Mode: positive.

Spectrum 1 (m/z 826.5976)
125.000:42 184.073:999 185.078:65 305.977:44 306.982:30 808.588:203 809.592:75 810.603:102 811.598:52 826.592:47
Tentatively the lipid PC 38:4;O (C46H84NO9P, [M+H]+). A better scan would help confirm this. RT 818 s.
Annotated peaks: 125.000: C2H6O4P+; 184.073: C5H15NO4P+; 826.592: C46H85NO9P+ (precursor)

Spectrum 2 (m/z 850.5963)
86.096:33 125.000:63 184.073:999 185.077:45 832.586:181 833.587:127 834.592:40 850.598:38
Likely the lipid PC 40:6;O (C48H84NO9P, [M+H]+). RT 739 s.
Annotated peaks: 125.000: C2H6O4P+; 184.073: C5H15NO4P+; 850.598: C48H85NO9P+ (precursor)

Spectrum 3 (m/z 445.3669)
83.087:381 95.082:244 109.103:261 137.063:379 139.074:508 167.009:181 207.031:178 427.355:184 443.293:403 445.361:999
Neutral losses: H2O to 427.355. No confident formula. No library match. RT 764 s.

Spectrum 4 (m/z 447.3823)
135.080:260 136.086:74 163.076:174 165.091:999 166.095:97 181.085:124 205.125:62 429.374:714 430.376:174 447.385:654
Composition C29H51O3+; not identified further. A better scan would help confirm this. RT 801 s.
Candidates for C29H50O3 [M+H]+, with the chance of each: Tocopherylquinone, CC1=C(C)C(=O)C(CCC(C)(O)CCCC(C)CCCC(C)CCCC(C)C)=C(C)C1=O: 0.30; Cc1c(O)c(C)c2c(c1CO)OC(C)(CCCC(C)CCCC(C)CCCC(C)C)CC2: 0.11; 13-hydroxy-alpha-tocopherol, Cc1c(C)c2c(c(C)c1O)CCC(C)(CCCC(C)CCCC(C)CCCC(C)CO)O2: 0.06; Cc1c(C)c2c(c(C)c1O)CCC(C)(CCCCCCCCCCCCCCCCO)O2: 0.05; Cc1c(C)c2c(c(C)c1O)CCC(C)(CCCC(C)CC(O)CC(C)CCCC(C)C)O2: 0.04; other: 0.44
Annotated peaks: 135.080: C9H11O+; 163.076: C10H11O2+; 165.091: C10H13O2+; 181.085: C10H13O3+; 447.385: C29H51O3+ (precursor)

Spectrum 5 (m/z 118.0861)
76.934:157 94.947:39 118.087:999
Tentative composition C5H12NO2+. A better scan would help confirm this. RT 810 s.

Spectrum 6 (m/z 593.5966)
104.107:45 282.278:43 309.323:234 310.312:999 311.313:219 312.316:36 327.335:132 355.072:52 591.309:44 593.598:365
Tentative composition C38H77N2O2+. A better scan would help confirm this. RT 826 s.

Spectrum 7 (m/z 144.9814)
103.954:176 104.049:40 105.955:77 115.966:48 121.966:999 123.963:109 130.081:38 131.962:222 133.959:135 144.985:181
Reads as inorganic or metal-containing ion. RT 779 s.

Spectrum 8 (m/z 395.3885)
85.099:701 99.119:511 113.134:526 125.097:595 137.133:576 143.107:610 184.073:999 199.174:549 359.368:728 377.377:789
Neutral losses: H2O to 377.377, 2 H2O to 359.368. No confident formula. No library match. RT 720 s.

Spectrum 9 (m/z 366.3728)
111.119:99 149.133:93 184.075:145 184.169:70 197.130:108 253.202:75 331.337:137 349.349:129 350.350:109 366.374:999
Small ions: 149.133 C11H17+. No confident formula. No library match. RT 752 s.

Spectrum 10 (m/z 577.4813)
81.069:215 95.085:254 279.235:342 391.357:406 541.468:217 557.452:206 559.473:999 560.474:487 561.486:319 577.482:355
Tentative composition C36H65O5+. A better scan would help confirm this. RT 731 s.

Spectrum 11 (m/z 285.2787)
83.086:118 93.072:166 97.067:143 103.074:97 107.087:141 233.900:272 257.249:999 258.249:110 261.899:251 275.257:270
Tentative composition C18H37O2+. Some main peaks are unassigned, so the spectrum may be mixed. RT 740 s.

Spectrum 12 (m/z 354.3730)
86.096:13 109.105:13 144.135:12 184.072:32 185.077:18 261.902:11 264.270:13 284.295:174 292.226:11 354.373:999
Tentative composition C23H48NO+. RT 734 s.

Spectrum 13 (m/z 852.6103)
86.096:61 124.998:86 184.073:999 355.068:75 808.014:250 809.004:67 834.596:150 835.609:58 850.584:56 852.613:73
Likely the lipid PC 40:5;O (C48H86NO9P, [M+H]+). RT 807 s.
Annotated peaks: 86.096: C5H12N+; 184.073: C5H15NO4P+; 852.613: C48H87NO9P+ (precursor)

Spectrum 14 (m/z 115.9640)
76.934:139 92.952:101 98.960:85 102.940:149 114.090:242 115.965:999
Reads as inorganic or metal-containing ion. RT 812 s.

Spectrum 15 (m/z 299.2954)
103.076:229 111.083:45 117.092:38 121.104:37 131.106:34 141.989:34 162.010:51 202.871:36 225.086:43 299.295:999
Tentative composition C19H39O2+. A better scan would help confirm this. RT 763 s.

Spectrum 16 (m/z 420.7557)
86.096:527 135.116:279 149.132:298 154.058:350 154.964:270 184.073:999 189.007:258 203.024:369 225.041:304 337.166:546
Small ions: 149.132 C11H17+, 86.096 C5H12N+. No confident formula. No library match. RT 761 s.

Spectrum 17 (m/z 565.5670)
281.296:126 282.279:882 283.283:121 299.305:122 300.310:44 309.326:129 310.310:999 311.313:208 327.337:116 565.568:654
Likely N-[2-(hexadecanoylamino)ethyl]octadecanamide, CCCCCCCCCCCCCCCCCC(=O)NCCNC(=O)CCCCCCCCCCCCCCC or a close isomer (C36H72N2O2, [M+H]+). Class: Fatty Acyls. RT 816 s.
Candidates for C36H72N2O2 [M+H]+, with the chance of each: N-[2-(hexadecanoylamino)ethyl]octadecanamide, CCCCCCCCCCCCCCCCCC(=O)NCCNC(=O)CCCCCCCCCCCCCCC: 0.73; other: 0.27
Annotated peaks: 282.279: C18H36NO+; 299.305: C18H39N2O+; 309.326: C20H41N2+; 310.310: C20H40NO+; 565.568: C36H73N2O2+ (precursor)

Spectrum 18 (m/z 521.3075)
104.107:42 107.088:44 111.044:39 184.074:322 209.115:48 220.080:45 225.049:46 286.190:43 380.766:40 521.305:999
Reads as siloxane background ion. A better scan would help confirm this. RT 790 s.

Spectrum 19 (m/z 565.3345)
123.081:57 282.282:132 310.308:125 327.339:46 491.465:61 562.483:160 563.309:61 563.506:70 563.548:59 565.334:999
Small ions: 123.081 C8H11O+. No confident formula. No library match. RT 786 s.

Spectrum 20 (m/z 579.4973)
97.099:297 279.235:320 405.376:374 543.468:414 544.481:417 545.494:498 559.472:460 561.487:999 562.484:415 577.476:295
Tentative composition C36H67O5+. RT 760 s.

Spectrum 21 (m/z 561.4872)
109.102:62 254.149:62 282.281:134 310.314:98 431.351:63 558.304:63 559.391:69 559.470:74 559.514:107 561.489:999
Tentative composition C36H65O4+. A better scan would help confirm this. RT 778 s.

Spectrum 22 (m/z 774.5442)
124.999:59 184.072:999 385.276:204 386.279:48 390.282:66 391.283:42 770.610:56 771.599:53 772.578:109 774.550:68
Tentative composition C45H77NO7P+. Class: Glycerophospholipids. RT 813 s.
Annotated peaks: 124.999: C2H6O4P+; 184.072: C5H15NO4P+; 385.276: C28H35N+•; 391.283: C24H39O4+; 774.550: C45H77NO7P+ (precursor)

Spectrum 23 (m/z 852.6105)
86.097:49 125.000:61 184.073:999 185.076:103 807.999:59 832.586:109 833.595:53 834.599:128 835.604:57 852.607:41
Ion C48H87NO9P+, likely [M+H]+ of C48H86NO9P; structure open. Class: Glycerophospholipids. RT 767 s.
Annotated peaks: 86.097: C5H12N+; 125.000: C2H6O4P+; 184.073: C5H15NO4P+; 834.599: C48H85NO8P+ loss of H2O; 852.607: C48H87NO9P+ (precursor)

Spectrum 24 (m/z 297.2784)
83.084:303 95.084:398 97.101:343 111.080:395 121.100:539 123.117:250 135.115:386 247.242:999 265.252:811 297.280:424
Composition C19H37O2+; not identified further. A better scan would help confirm this. RT 726 s.
Annotated peaks: 83.084: C6H11+; 97.101: C7H13+; 111.080: C7H11O+ loss of C12H26O; 121.100: C9H13+ loss of C10H24O2; 123.117: C9H15+ loss of C10H22O2; 247.242: C18H31+ loss of CH6O2; 265.252: C18H33O+ loss of CH4O; 297.280: C19H37O2+ (precursor)

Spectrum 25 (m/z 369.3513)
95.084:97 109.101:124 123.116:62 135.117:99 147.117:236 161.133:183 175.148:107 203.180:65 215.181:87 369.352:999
[M+H-H2O]+ of C27H46O; best candidate, uncertain: Cholesterol, CC(C)CCCC(C)C1CCC2C3CC=C4CC(O)CCC4(C)C3CCC12C. Class: Steroids and steroid derivatives. RT 802 s.
Candidates for C27H46O [M+H-H2O]+, with the chance of each: Cholesterol, CC(C)CCCC(C)C1CCC2C3CC=C4CC(O)CCC4(C)C3CCC12C: 0.60; other: 0.40
Annotated peaks: 109.101: C8H13+; 123.116: C9H15+; 135.117: C10H15+; 147.117: C11H15+; 161.133: C12H17+; 175.148: C13H19+ loss of C14H26; 203.180: C15H23+ loss of C12H22; 369.352: C27H45+ (precursor)

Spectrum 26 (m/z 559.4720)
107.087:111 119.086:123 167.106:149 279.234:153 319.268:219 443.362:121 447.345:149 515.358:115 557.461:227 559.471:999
Tentative composition C36H63O4+. A better scan would help confirm this. RT 761 s.

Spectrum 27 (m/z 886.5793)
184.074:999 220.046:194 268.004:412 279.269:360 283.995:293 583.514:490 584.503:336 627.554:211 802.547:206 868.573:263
Tentative composition C47H85NO12P+. A better scan would help confirm this. RT 774 s.

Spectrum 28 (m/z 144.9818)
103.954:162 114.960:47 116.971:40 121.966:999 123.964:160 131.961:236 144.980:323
Reads as inorganic or metal-containing ion. RT 818 s.

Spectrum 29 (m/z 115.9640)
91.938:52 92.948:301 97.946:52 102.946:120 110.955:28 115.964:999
Reads as inorganic or metal-containing ion. RT 761 s.

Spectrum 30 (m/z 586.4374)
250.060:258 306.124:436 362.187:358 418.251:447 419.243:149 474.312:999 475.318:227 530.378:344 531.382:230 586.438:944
Ion C36H61NO3P+, likely [M+H]+ of C36H60NO3P; structure open. RT 829 s.

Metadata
Source: Homo sapiens
Mass spectrometer: maXis 4G
Preparation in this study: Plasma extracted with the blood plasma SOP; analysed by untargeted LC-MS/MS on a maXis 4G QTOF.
Material: blood plasma
Clinical group: healthy
Project: Nobel twin study blood plasma
Keywords: blood, serum, twins, NAFLD, Cirrhosis
